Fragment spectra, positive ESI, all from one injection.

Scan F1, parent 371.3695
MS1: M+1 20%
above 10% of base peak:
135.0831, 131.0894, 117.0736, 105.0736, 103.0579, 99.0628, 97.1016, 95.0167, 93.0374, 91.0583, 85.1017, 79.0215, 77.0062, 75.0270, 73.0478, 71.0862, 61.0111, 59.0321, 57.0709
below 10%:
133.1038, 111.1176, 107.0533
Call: Small ions: 97.1016 C7H13+, 85.1017 C6H13+, 71.0862 C5H11+. Retention 11.4 min. CE 30.

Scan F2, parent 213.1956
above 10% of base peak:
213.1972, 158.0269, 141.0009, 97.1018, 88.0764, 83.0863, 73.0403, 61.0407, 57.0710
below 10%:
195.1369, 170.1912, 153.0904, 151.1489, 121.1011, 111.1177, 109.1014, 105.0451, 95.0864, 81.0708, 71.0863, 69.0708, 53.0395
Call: Ion C12H25N2O+, likely [M+H]+ of C12H24N2O; structure open. (p = 0.80). Retention 11.4 min. CE 30.
Ranked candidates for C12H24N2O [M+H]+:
  CCCCCCCCC=CCNC(N)=O (in silico) 0.11
  5-nonyl-4,5-dihydro-1,3-oxazol-2-amine, CCCCCCCCCC1CN=C(N)O1 0.03
  none of these 0.86

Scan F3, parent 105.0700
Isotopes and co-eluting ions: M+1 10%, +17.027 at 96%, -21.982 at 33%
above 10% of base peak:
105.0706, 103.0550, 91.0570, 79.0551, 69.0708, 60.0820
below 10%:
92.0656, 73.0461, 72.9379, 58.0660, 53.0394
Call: Best ion formula, uncertain: C8H9+. Retention 11.4 min. CE 30.

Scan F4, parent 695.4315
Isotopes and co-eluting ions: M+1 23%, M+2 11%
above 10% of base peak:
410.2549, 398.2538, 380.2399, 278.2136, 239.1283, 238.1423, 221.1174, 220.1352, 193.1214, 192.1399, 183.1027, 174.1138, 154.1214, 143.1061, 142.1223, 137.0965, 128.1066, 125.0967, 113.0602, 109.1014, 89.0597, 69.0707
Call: Small ions: 125.0967 C8H13O+, 113.0602 C6H9O2+, 69.0707 C5H9+. Retention 11.9 min. CE 30.

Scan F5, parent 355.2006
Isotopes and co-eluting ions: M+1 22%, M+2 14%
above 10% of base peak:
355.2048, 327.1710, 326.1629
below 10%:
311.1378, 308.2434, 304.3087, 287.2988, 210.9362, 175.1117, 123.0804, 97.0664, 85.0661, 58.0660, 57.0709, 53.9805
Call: Precursor loses C2H4 to 327.1710. Best ion formula, uncertain: C21H27N2O3+. (p = 0.66). Retention 11.6 min. CE 30.

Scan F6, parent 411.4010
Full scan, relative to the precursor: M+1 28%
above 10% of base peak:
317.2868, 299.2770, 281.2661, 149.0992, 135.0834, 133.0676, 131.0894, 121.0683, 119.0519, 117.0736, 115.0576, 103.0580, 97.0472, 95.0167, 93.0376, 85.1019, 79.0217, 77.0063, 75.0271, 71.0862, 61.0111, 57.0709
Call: Small ions: 85.1019 C6H13+, 71.0862 C5H11+. Retention 11.7 min. CE 30.

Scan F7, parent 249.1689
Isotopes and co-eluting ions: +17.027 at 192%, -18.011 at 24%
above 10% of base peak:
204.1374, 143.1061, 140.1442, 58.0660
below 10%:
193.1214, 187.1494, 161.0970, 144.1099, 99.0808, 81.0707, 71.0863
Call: The ion is C12H25O5+. This ion alone may not settle the call. Retention 11.8 min. CE 30.

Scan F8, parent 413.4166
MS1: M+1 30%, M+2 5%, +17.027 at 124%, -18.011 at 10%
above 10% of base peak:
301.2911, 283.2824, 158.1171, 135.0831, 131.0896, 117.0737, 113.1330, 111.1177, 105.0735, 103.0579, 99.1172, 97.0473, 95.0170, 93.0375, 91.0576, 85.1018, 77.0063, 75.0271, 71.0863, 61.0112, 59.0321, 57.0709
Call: Small ions: 99.1172 C7H15+, 85.1018 C6H13+, 71.0863 C5H11+. Retention 11.4 min. CE 30.

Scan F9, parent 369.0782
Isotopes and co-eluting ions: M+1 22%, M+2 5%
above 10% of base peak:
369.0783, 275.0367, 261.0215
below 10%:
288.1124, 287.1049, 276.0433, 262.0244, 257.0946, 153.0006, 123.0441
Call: Best ion formula, uncertain: C20H17O5S+. Retention 11.4 min. CE 30.

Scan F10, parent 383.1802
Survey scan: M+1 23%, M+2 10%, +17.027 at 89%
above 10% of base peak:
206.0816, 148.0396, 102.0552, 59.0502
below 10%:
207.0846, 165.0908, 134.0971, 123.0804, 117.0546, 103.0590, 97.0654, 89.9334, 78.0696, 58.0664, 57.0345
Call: Small ions: 102.0552 C4H8NO2+. Formula candidates: C18H27N2O7+ (score 0.78, explains 63%). Retention 11.4 min. CE 30.

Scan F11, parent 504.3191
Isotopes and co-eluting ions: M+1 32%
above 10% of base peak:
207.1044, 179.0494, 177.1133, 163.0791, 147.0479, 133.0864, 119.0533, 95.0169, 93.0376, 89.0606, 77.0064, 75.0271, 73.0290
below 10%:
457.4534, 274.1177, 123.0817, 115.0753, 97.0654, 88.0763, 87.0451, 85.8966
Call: Small ions: 133.0864 C6H13O3+, 89.0606 C4H9O2+, 73.0290 C3H5O2+. Often a marker: 133.0864 (polyethylene glycol unit), 89.0606 (polyethylene glycol unit); isomers are possible. Retention 11.6 min. CE 30.

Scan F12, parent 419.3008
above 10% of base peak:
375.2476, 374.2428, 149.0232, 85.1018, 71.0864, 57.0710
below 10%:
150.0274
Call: Small ions: 85.1018 C6H13+, 71.0864 C5H11+. Retention 11.9 min. CE 30.

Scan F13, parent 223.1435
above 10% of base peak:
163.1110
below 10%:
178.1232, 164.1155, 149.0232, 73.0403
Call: Best ion formula, uncertain: C12H19N2O2+. This spectrum alone may not be enough to confirm it. Retention 11.4 min. CE 30.

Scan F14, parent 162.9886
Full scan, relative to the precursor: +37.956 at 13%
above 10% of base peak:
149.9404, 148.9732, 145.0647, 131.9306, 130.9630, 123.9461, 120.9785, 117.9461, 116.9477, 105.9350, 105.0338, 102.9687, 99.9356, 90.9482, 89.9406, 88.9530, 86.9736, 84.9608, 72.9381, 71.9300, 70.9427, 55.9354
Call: Reads as inorganic or metal-containing ion. (p = 0.80). Retention 11.8 min. CE 30.

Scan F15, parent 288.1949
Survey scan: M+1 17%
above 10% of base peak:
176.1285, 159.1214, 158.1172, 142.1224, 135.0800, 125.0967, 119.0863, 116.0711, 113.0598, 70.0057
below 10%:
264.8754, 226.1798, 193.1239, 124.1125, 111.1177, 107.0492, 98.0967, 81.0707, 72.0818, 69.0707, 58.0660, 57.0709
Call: Best ion formula, uncertain: C18H26NO2+. (p = 0.68). Retention 11.4 min. CE 30.

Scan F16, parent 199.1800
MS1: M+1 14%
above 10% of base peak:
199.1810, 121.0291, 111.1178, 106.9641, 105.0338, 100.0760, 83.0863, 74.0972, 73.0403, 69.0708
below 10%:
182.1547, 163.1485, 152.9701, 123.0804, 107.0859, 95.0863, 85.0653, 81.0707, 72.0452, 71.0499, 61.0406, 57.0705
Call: Fragments: 74.0972 C4H12N+, 73.0403 C2H5N2O+, 69.0708 C5H9+. Ion C11H23N2O+, likely [M+H]+ of C11H22N2O; structure open. (p = 0.90). Retention 11.4 min. CE 30.
Ranked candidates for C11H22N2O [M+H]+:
  3-cyclohexyl-1,1-diethylurea, CCN(CC)C(=O)NC1CCCCC1 0.10
  none of these 0.90

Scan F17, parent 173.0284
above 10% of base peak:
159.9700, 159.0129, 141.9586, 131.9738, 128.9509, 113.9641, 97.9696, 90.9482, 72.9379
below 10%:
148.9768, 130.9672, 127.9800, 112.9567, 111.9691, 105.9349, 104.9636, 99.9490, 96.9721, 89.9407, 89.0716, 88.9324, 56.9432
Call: Reads as inorganic or metal-containing ion. (p = 0.80). Retention 11.8 min. CE 30.

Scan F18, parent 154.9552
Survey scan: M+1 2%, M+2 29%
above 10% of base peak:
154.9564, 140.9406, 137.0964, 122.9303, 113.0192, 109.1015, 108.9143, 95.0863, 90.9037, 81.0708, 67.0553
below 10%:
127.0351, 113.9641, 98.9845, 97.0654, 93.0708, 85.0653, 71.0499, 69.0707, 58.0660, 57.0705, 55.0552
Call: Precursor loses CH4O to 122.9303, C2H6O to 108.9143. Retention 11.7 min. CE 30.

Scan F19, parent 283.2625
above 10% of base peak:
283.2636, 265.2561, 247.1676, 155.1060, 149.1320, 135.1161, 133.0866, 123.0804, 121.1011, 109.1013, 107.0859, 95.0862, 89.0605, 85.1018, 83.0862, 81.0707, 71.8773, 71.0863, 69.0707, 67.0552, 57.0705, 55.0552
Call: Assigned ions: 109.1013 C8H13+, 95.0862 C7H11+, 57.0705 C4H9+. Ion C18H35O2+, likely [M+H]+ of C18H34O2; structure open. (p = 0.84). Retention 11.7 min. CE 30.

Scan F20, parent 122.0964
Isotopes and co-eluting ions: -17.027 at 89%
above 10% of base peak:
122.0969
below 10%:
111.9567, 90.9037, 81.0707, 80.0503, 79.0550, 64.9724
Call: Precursor loses C3H6 to 80.0503. Fragment formulas: 81.0707 C6H9+, 80.0503 C5H6N+, 79.0550 C6H7+. The ion is C8H12N+. (p = 0.99). Retention 11.5 min. CE 30.

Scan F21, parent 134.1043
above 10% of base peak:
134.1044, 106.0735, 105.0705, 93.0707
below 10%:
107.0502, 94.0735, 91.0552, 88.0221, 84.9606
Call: The ion is C10H13+. The selected precursor is its M+1 isotope peak. (p = 0.97). Retention 11.3 min. CE 30.

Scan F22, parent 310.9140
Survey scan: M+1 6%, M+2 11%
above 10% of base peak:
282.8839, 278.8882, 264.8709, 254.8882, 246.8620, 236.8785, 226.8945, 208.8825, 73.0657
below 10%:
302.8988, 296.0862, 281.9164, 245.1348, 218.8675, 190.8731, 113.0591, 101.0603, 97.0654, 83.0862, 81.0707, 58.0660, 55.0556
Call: Reads as inorganic or metal-containing ion. (p = 0.80). Retention 11.6 min. CE 30.

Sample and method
Sample origin: Homo sapiens
Instrument: Agilent 6545 QTOF
Genotype: KDM2B knockdown (shKDM2B)
Extract: 80% methanol
Strain: MDA-MB-231
Material: breast cancer cells
Run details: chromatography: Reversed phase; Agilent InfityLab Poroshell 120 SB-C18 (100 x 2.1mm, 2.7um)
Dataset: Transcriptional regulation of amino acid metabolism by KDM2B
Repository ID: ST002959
